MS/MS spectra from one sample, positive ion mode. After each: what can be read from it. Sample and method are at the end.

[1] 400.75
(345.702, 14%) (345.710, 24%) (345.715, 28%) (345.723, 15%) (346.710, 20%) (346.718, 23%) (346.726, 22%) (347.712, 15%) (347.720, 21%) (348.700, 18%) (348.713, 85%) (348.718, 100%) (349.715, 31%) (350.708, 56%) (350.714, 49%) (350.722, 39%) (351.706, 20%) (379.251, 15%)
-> Reads as inorganic or metal-containing ion. Eluted at 31.3 min.

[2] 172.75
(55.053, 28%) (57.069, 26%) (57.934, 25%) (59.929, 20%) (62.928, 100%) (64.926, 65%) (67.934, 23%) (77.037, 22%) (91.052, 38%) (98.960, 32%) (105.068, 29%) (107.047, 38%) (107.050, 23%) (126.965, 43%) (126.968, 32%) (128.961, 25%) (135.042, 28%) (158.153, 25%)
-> Formula: undetermined. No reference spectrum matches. Eluted at 31.3 min.

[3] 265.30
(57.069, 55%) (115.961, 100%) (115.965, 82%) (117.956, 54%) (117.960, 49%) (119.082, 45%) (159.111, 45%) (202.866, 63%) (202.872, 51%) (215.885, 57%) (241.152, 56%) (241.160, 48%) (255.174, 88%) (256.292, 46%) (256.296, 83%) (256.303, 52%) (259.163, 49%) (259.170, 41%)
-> Formula: undetermined. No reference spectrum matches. Eluted at 31.3 min.

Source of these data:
Study organism: Water
Preparation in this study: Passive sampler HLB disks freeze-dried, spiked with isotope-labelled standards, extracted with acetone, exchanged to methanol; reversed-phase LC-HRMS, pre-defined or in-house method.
Material: drinking water passive sampler extract
Method: in-house method, reversed-phase LC-HRMS
